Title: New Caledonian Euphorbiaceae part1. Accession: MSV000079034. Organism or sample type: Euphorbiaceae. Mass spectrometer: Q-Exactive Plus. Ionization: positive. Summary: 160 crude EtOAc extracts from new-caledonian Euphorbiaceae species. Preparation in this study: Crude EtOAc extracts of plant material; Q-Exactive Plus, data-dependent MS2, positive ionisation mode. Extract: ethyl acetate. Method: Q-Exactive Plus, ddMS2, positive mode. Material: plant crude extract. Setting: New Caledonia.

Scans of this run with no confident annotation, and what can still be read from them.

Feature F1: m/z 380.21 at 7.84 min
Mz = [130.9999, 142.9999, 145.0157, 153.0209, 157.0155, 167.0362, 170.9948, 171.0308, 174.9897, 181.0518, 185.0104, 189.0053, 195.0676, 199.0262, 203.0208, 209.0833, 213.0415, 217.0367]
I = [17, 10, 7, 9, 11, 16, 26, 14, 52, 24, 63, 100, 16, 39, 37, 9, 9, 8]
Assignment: Likely metal adduct ion.

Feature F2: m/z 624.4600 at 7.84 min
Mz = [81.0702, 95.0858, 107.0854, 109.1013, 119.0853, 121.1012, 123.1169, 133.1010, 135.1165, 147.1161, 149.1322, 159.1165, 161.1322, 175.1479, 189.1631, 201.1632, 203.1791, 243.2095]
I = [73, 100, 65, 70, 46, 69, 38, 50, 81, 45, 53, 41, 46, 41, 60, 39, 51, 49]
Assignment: Fragments with one fitting formula: 161.1322 C12H17+, 149.1322 C11H17+, 123.1169 C9H15+, 119.0853 C9H11+, 109.1013 C8H13+, 107.0854 C8H11+, 95.0858 C7H11+, 81.0702 C6H9+. No confident formula. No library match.

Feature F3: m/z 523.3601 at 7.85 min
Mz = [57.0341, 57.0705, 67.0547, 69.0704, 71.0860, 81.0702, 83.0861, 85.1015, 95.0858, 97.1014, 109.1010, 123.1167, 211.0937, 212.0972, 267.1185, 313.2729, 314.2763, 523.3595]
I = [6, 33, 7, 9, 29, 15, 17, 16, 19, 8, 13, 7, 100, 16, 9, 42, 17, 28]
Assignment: Fragments with one fitting formula: 123.1167 C9H15+, 109.1010 C8H13+, 97.1014 C7H13+, 95.0858 C7H11+, 85.1015 C6H13+, 83.0861 C6H11+, 81.0702 C6H9+, 71.0860 C5H11+, 69.0704 C5H9+, 67.0547 C5H7+, 57.0705 C4H9+, 57.0341 C3H5O+. No confident formula. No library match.

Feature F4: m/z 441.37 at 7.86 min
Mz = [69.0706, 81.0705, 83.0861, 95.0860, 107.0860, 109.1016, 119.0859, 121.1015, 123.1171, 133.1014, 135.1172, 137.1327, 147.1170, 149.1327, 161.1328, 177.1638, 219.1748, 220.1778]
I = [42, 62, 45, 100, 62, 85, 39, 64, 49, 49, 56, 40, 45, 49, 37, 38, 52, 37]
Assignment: Fragments with one fitting formula: 161.1328 C12H17+, 149.1327 C11H17+, 137.1327 C10H17+, 123.1171 C9H15+, 119.0859 C9H11+, 109.1016 C8H13+, 107.0860 C8H11+, 95.0860 C7H11+, 83.0861 C6H11+, 81.0705 C6H9+, 69.0706 C5H9+. No confident formula. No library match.

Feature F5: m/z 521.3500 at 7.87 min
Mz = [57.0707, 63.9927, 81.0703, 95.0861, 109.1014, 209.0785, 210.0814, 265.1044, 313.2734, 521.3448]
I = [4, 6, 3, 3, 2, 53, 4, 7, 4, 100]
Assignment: Fragments with one fitting formula: 95.0861 C7H11+, 81.0703 C6H9+. No confident formula. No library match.

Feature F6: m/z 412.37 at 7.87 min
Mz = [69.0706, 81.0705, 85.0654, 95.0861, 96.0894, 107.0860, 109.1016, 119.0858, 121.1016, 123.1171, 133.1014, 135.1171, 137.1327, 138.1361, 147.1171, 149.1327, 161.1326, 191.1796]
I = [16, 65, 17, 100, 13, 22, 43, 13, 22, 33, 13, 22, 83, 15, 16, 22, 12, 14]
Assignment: Fragments with one fitting formula: 161.1326 C12H17+, 149.1327 C11H17+, 137.1327 C10H17+, 123.1171 C9H15+, 119.0858 C9H11+, 109.1016 C8H13+, 107.0860 C8H11+, 95.0861 C7H11+, 85.0654 C5H9O+, 81.0705 C6H9+, 69.0706 C5H9+. No confident formula. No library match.

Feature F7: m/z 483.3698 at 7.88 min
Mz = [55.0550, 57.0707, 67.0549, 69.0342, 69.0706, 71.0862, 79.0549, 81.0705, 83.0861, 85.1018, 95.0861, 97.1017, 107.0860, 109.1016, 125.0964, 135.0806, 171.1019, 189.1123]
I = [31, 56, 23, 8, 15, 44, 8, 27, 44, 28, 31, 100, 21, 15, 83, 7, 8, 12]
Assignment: Fragments with one fitting formula: 171.1019 C9H15O3+, 135.0806 C9H11O+, 125.0964 C8H13O+, 109.1016 C8H13+, 107.0860 C8H11+, 97.1017 C7H13+, 95.0861 C7H11+, 85.1018 C6H13+, 83.0861 C6H11+, 81.0705 C6H9+, 79.0549 C6H7+, 71.0862 C5H11+, 69.0706 C5H9+, 69.0342 C4H5O+, 67.0549 C5H7+. No confident formula. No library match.

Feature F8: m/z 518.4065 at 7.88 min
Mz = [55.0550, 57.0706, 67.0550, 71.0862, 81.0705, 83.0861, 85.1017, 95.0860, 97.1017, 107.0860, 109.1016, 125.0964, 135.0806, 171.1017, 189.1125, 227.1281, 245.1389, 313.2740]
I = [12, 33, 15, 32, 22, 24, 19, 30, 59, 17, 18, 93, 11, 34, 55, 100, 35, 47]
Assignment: Fragments with one fitting formula: 171.1017 C9H15O3+, 135.0806 C9H11O+, 125.0964 C8H13O+, 109.1016 C8H13+, 107.0860 C8H11+, 97.1017 C7H13+, 95.0860 C7H11+, 85.1017 C6H13+, 83.0861 C6H11+, 81.0705 C6H9+, 71.0862 C5H11+, 67.0550 C5H7+, 57.0706 C4H9+, 55.0550 C4H7+. No confident formula. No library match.

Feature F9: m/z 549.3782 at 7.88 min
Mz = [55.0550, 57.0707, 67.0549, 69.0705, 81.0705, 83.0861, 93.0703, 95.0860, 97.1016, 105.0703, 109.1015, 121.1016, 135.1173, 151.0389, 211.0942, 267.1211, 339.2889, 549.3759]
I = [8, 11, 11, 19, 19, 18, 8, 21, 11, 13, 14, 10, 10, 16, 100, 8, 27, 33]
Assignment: Fragments with one fitting formula: 109.1015 C8H13+, 105.0703 C8H9+, 97.1016 C7H13+, 95.0860 C7H11+, 93.0703 C7H9+, 83.0861 C6H11+, 81.0705 C6H9+, 69.0705 C5H9+, 67.0549 C5H7+, 55.0550 C4H7+. No confident formula. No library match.

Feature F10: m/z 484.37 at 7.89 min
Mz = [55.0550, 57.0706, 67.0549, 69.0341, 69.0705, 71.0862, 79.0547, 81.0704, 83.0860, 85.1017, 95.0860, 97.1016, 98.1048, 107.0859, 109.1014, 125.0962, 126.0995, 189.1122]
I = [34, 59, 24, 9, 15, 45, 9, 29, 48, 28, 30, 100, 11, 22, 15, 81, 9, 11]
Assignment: Fragments with one fitting formula: 125.0962 C8H13O+, 109.1014 C8H13+, 107.0859 C8H11+, 97.1016 C7H13+, 95.0860 C7H11+, 85.1017 C6H13+, 83.0860 C6H11+, 81.0704 C6H9+, 79.0547 C6H7+, 71.0862 C5H11+, 69.0705 C5H9+, 69.0341 C4H5O+, 67.0549 C5H7+, 57.0706 C4H9+, 55.0550 C4H7+. No confident formula. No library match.

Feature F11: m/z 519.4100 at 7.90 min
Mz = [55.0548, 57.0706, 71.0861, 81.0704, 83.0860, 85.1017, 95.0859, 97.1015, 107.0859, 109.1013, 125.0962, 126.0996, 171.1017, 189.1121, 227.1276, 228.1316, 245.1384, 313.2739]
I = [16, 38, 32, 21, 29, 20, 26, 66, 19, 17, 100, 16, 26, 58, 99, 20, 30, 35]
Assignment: Ion formula probably C28H56NO7+.

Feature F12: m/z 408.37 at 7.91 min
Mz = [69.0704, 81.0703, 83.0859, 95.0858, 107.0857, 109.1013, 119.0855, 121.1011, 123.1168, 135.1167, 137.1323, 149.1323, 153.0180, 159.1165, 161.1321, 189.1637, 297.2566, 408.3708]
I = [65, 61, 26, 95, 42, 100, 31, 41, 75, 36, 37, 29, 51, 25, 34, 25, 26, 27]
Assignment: Ion formula probably C30H47+. The selected precursor is its M+1 isotope peak.

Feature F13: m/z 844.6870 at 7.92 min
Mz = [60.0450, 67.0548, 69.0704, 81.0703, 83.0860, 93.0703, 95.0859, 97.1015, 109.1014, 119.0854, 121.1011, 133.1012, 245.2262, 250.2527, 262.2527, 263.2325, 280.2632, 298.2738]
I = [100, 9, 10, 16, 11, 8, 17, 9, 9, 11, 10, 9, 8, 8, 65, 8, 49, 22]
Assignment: Fragments with one fitting formula: 119.0854 C9H11+, 109.1014 C8H13+, 97.1015 C7H13+, 95.0859 C7H11+, 93.0703 C7H9+, 83.0860 C6H11+, 81.0703 C6H9+, 69.0704 C5H9+, 67.0548 C5H7+, 60.0450 C2H6NO+. No confident formula. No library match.

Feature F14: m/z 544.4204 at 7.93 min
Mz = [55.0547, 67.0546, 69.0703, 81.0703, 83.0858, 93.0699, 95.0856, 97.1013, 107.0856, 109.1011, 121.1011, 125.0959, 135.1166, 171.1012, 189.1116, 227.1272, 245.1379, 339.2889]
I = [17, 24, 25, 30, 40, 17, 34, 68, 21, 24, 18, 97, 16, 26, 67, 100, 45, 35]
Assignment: Fragments with one fitting formula: 109.1011 C8H13+, 107.0856 C8H11+, 97.1013 C7H13+, 95.0856 C7H11+, 93.0699 C7H9+, 83.0858 C6H11+, 81.0703 C6H9+, 69.0703 C5H9+, 67.0546 C5H7+, 55.0547 C4H7+. No confident formula. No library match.

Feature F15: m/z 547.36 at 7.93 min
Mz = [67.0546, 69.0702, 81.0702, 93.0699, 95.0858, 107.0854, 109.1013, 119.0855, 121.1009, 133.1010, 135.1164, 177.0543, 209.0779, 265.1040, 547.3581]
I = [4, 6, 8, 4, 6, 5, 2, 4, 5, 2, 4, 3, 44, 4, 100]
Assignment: Fragments with one fitting formula: 119.0855 C9H11+, 107.0854 C8H11+, 95.0858 C7H11+, 93.0699 C7H9+, 81.0702 C6H9+, 69.0702 C5H9+, 67.0546 C5H7+. No confident formula. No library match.

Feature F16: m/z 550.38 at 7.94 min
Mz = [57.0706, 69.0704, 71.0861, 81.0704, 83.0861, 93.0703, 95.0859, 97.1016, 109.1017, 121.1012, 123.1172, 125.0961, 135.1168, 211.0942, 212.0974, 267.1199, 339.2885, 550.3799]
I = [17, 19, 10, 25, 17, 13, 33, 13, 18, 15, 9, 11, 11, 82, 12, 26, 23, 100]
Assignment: Ion formula probably C30H54NaO7+.

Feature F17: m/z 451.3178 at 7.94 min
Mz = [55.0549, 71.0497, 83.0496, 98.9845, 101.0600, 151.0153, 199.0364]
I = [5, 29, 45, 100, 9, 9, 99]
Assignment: Fragments with one fitting formula: 101.0600 C5H9O2+, 83.0496 C5H7O+, 71.0497 C4H7O+, 55.0549 C4H7+. No confident formula. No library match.

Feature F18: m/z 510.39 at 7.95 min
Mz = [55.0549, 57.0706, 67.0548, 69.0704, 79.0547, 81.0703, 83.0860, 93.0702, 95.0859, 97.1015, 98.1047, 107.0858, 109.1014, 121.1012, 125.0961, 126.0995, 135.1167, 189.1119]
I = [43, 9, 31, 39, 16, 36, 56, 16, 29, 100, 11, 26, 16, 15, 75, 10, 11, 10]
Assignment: Fragments with one fitting formula: 125.0961 C8H13O+, 109.1014 C8H13+, 107.0858 C8H11+, 97.1015 C7H13+, 95.0859 C7H11+, 93.0702 C7H9+, 83.0860 C6H11+, 81.0703 C6H9+, 79.0547 C6H7+, 69.0704 C5H9+, 67.0548 C5H7+, 57.0706 C4H9+, 55.0549 C4H7+. No confident formula. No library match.

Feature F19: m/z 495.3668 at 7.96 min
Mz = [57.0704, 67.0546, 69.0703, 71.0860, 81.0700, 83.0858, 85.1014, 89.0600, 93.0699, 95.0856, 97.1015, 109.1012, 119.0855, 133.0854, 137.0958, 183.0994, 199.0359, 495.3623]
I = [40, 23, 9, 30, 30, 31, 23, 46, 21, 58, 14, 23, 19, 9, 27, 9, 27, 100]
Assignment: Fragments with one fitting formula: 119.0855 C9H11+, 109.1012 C8H13+, 97.1015 C7H13+, 95.0856 C7H11+, 93.0699 C7H9+, 89.0600 C4H9O2+, 85.1014 C6H13+, 83.0858 C6H11+, 81.0700 C6H9+, 71.0860 C5H11+, 69.0703 C5H9+, 67.0546 C5H7+, 57.0704 C4H9+. No confident formula. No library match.

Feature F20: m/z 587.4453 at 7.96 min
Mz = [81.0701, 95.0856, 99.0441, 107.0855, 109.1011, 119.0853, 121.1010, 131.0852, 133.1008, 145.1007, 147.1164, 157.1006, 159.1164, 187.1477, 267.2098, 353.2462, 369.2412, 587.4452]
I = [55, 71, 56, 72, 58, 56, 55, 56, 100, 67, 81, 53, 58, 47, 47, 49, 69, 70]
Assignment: Fragments with one fitting formula: 131.0852 C10H11+, 119.0853 C9H11+, 109.1011 C8H13+, 107.0855 C8H11+, 99.0441 C5H7O2+, 95.0856 C7H11+, 81.0701 C6H9+. No confident formula. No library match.

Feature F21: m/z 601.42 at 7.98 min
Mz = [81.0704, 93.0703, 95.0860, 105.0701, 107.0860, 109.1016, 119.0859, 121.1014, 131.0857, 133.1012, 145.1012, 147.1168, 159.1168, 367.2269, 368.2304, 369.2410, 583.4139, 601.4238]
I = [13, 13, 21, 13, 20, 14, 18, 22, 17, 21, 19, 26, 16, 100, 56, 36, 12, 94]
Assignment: Fragments with one fitting formula: 131.0857 C10H11+, 119.0859 C9H11+, 109.1016 C8H13+, 107.0860 C8H11+, 105.0701 C8H9+, 95.0860 C7H11+, 93.0703 C7H9+, 81.0704 C6H9+. No confident formula. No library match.

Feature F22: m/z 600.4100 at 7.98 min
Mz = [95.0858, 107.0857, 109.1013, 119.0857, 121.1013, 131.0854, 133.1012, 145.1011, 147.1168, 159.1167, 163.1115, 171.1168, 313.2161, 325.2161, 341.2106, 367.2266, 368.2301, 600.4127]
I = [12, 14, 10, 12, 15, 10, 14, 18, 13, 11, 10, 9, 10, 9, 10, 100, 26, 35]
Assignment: Fragments with one fitting formula: 171.1168 C13H15+, 131.0854 C10H11+, 119.0857 C9H11+, 109.1013 C8H13+, 107.0857 C8H11+, 95.0858 C7H11+. No confident formula. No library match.

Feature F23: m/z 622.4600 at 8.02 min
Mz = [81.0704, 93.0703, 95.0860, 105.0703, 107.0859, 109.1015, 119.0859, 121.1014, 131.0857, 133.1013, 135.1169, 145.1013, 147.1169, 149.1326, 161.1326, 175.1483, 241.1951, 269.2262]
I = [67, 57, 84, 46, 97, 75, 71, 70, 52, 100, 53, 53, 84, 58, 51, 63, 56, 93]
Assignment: Fragments with one fitting formula: 161.1326 C12H17+, 149.1326 C11H17+, 131.0857 C10H11+, 119.0859 C9H11+, 109.1015 C8H13+, 107.0859 C8H11+, 105.0703 C8H9+, 95.0860 C7H11+, 93.0703 C7H9+, 81.0704 C6H9+. No confident formula. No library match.

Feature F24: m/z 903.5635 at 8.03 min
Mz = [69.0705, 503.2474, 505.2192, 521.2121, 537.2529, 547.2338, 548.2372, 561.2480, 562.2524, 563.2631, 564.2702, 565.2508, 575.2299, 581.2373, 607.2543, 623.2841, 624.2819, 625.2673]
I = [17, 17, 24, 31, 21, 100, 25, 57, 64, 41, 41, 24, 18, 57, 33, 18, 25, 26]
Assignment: Fragments with one fitting formula: 69.0705 C5H9+. No confident formula. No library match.

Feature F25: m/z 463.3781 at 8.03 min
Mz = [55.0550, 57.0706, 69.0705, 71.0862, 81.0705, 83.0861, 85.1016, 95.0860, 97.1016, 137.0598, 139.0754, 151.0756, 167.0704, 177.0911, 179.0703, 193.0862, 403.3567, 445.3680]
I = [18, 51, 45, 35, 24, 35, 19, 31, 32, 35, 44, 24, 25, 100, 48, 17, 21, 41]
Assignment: Fragments with one fitting formula: 97.1016 C7H13+, 95.0860 C7H11+, 85.1016 C6H13+, 83.0861 C6H11+, 81.0705 C6H9+, 71.0862 C5H11+, 69.0705 C5H9+, 57.0706 C4H9+, 55.0550 C4H7+. No confident formula. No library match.
